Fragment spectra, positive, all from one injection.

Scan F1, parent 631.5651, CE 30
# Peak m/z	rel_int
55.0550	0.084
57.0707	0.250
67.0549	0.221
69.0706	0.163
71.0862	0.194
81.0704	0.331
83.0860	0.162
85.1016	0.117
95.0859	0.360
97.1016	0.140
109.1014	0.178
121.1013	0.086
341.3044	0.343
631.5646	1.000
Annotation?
Best ion formula, uncertain: C41H75O4+. It comes off at 13.4 min.
Fragment ions: 55.0550 C4H7+ | 57.0707 C4H9+ | 67.0549 C5H7+ | 69.0706 C5H9+ | 71.0862 C5H11+ | 81.0704 C6H9+ | 83.0860 C6H11+ | 85.1016 C6H13+ | 95.0859 C7H11+ | 97.1016 C7H13+ | 109.1014 C8H13+ | 121.1013 C9H13+ | 631.5646 C41H75O4+ precursor

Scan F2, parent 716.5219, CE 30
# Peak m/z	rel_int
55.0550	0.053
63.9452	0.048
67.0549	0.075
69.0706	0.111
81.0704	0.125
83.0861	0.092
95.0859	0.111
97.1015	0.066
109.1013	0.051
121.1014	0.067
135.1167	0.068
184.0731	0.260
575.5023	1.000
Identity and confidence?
The ion is C39H75NO8P+. It comes off at 13.4 min.

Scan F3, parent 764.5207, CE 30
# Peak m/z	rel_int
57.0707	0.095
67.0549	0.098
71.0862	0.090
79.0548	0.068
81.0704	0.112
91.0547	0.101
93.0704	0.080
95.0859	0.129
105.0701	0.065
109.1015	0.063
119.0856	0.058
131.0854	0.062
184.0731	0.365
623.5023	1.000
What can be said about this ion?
The ion is C43H75NO8P+. It comes off at 13.5 min.

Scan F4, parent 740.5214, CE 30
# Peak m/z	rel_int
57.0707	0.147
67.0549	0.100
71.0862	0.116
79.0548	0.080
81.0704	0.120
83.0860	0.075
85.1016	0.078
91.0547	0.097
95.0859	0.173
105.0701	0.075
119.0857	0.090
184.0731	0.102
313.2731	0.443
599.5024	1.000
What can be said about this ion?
The ion is C41H75NO8P+. It comes off at 13.5 min.

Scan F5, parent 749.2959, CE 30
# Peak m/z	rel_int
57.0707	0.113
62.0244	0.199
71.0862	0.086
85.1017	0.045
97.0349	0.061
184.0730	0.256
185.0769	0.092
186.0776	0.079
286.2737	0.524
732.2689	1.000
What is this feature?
Formula: undetermined. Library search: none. It comes off at 13.5 min.

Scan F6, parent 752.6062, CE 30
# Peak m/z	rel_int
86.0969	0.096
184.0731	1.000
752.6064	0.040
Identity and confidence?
Fragments with one fitting formula: 86.0969 C5H12N+. Formula: undetermined. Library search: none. It comes off at 13.5 min.

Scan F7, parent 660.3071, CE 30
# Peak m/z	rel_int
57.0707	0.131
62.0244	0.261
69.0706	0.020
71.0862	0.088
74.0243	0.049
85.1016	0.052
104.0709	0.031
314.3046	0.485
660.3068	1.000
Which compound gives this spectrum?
Fragments with one fitting formula: 104.0709 C4H10NO2+, 85.1016 C6H13+, 71.0862 C5H11+. Formula: undetermined. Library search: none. It comes off at 13.5 min.

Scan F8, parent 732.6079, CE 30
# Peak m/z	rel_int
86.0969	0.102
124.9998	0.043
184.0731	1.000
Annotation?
The ion is C41H84N2O6P+. The selected precursor is its M+1 isotope peak. Estimated probability 0.98. The spectrum may be mixed. It comes off at 13.5 min.

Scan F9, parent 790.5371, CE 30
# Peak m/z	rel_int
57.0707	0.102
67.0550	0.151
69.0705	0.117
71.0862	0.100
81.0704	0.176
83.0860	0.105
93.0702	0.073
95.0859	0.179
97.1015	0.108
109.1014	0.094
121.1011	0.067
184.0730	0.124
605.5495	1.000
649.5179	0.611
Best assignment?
Best ion formula, uncertain: C45H77NO8P+. The call may need more than this one scan. The spectrum may be mixed. It comes off at 13.5 min.

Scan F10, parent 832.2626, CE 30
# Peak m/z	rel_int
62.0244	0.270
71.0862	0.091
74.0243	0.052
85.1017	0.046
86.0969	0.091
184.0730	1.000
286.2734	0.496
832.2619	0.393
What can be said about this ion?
Fragments with one fitting formula: 86.0969 C5H12N+, 74.0243 C2H4NO2+, 71.0862 C5H11+. Formula: undetermined. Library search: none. It comes off at 13.5 min.

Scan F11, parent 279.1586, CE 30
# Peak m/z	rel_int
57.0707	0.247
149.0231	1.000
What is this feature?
Likely formula C16H22O4 ([M+H]+, ion C16H23O4+). Estimated probability 1.00. It comes off at 13.6 min.
Possible structures for C16H22O4 [M+H]+ (probability): Dibutyl phthalate, CCCCOC(=O)c1ccccc1C(=O)OCCCC 30% | Diisobutyl phthalate, CC(C)COC(=O)c1ccccc1C(=O)OCC(C)C 11% | something else 59%
Fragment ions: 57.0707 C4H9+ | 149.0231 C8H5O3+

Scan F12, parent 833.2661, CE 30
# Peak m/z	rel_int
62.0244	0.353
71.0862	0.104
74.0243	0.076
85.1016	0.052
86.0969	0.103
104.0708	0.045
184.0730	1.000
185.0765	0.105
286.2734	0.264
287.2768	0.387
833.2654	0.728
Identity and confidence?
Fragments with one fitting formula: 86.0969 C5H12N+, 85.1016 C6H13+, 74.0243 C2H4NO2+, 71.0862 C5H11+. Formula: undetermined. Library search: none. It comes off at 13.6 min.

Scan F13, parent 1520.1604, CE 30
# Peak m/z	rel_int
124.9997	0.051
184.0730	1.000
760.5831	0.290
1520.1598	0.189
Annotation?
Probably PC 34:1, C42H82NO8P, as [2M+H]+. Another ion of the same compound would help confirm this. Estimated probability 0.87. It comes off at 13.6 min.
Fragment ions: 124.9997 C2H6O4P+ | 184.0730 C5H15NO4P+ | 1520.1598 C84H165N2O16P2+ precursor

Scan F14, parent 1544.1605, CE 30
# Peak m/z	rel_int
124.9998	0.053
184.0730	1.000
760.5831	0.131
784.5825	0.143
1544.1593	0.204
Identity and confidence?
Best ion formula, uncertain: C86H165N2O16P2+. It comes off at 13.7 min.
Fragment ions: 124.9998 C2H6O4P+ | 184.0730 C5H15NO4P+ | 1544.1593 C86H165N2O16P2+ precursor

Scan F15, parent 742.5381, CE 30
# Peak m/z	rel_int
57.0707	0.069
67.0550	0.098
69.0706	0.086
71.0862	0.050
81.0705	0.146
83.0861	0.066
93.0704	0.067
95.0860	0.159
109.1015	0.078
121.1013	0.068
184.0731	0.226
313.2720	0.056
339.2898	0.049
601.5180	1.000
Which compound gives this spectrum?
The ion is C41H77NO8P+. It comes off at 13.7 min.

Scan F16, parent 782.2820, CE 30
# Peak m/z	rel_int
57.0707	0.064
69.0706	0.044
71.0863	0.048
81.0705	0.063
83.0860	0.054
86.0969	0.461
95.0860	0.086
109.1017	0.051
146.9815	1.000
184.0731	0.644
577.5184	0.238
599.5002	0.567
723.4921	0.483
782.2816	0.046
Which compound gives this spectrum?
Fragments with one fitting formula: 109.1017 C8H13+, 95.0860 C7H11+, 86.0969 C5H12N+, 83.0860 C6H11+, 81.0705 C6H9+. Formula: undetermined. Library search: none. The spectrum may be mixed. It comes off at 13.7 min.

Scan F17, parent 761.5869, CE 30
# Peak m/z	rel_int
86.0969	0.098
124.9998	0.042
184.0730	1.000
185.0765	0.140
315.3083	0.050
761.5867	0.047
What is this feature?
Probably PC 34:1, C42H82NO8P, as [M+H]+. The selected precursor is its M+1 isotope peak. Estimated probability 0.87. It comes off at 13.7 min.

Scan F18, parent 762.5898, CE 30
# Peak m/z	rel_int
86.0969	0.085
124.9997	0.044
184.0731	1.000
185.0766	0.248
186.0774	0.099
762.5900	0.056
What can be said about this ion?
Probably PC 34:1, C42H82NO8P, as [M+H]+. The selected precursor is its M+2 isotope peak. Estimated probability 0.82. It comes off at 13.7 min.

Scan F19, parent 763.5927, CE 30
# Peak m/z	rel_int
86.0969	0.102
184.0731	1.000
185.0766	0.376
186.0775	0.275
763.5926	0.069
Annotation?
Best ion formula, uncertain: C41H84N2O8P+. Estimated probability 0.68. It comes off at 13.7 min.
Fragment ions: 86.0969 C5H12N+ | 184.0731 C5H15NO4P+ | 763.5926 C41H84N2O8P+ precursor

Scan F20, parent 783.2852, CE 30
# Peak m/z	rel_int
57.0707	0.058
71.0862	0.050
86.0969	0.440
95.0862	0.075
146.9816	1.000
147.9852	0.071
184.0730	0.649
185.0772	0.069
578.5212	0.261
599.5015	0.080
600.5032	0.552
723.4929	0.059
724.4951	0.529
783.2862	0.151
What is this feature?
Fragments with one fitting formula: 95.0862 C7H11+, 86.0969 C5H12N+, 71.0862 C5H11+. Formula: undetermined. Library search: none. It comes off at 13.8 min.

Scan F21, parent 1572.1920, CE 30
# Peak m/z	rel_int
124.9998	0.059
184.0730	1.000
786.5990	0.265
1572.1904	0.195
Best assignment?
A weak lead: PC 36:2, C44H84NO8P, [2M+H]+. Another ion of the same compound would help confirm this. Estimated probability 0.64. It comes off at 13.8 min.
Fragment ions: 124.9998 C2H6O4P+ | 184.0730 C5H15NO4P+ | 1572.1904 C88H169N2O16P2+ precursor

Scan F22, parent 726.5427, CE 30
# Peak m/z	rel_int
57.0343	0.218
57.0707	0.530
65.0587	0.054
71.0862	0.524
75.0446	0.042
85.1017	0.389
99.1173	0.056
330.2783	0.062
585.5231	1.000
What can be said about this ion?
Best ion formula, uncertain: C41H77NO7P+. Estimated probability 0.84. It comes off at 13.8 min.
Fragment ions: 57.0343 C3H5O+ | 57.0707 C4H9+ | 71.0862 C5H11+ | 75.0446 C3H7O2+ | 85.1017 C6H13+ | 99.1173 C7H15+

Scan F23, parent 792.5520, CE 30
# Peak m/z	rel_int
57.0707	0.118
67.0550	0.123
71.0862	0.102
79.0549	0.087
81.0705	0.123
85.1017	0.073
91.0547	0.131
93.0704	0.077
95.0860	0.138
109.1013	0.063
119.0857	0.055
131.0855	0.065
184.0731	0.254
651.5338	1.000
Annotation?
The ion is C45H79NO8P+. It comes off at 13.8 min.

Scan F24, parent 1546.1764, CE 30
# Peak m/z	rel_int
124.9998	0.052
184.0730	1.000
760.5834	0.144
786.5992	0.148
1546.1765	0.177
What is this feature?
A weak lead: PC 34:0, C42H84NO8P, [2M+Na]+. Another ion of the same compound would help confirm this. Estimated probability 0.54. It comes off at 13.8 min.

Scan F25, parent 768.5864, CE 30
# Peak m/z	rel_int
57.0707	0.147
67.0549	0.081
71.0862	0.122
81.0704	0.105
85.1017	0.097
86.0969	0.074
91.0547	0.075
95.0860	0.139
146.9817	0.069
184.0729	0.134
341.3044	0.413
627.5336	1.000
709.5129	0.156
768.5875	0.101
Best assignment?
Best ion formula, uncertain: C44H83NO7P+. A better scan would help confirm this. The spectrum may be mixed. It comes off at 13.9 min.

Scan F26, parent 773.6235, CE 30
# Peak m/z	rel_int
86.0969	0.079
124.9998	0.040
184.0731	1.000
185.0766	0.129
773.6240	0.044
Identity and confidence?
Lipid PC O-36:2 (C44H86NO7P, [M+H]+); chains and positions are not fixed. The selected precursor is its M+1 isotope peak. Estimated probability 0.92. It comes off at 13.9 min.

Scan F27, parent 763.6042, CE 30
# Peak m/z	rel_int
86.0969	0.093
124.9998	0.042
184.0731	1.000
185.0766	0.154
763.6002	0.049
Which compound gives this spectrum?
Probably PC 34:0, C42H84NO8P, as [M+H]+. The selected precursor is its M+1 isotope peak. Estimated probability 0.88. It comes off at 14.0 min.

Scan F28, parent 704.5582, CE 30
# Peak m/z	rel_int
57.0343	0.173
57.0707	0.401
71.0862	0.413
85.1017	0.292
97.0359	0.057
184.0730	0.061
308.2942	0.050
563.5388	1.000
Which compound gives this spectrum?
The ion is C39H79NO7P+. Estimated probability 0.97. It comes off at 14.0 min.
Fragment ions: 57.0343 C3H5O+ | 57.0707 C4H9+ | 71.0862 C5H11+ | 85.1017 C6H13+ | 184.0730 C5H15NO4P+

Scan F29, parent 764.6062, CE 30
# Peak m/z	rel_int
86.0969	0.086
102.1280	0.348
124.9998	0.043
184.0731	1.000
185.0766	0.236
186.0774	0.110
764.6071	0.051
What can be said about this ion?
Probably PC 34:0, C42H84NO8P, as [M+H]+. The selected precursor is its M+2 isotope peak. Estimated probability 0.80. It comes off at 14.0 min.

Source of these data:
Species: Mus musculus
Instrument: Thermo Q Exactive Plus Orbitrap
Strain: N2A Piezo1 knockout cell line
Time: 48 hours after transfection
Method: positive ionization, reversed phase lipidomics
Material: Neuro2A cells
Sample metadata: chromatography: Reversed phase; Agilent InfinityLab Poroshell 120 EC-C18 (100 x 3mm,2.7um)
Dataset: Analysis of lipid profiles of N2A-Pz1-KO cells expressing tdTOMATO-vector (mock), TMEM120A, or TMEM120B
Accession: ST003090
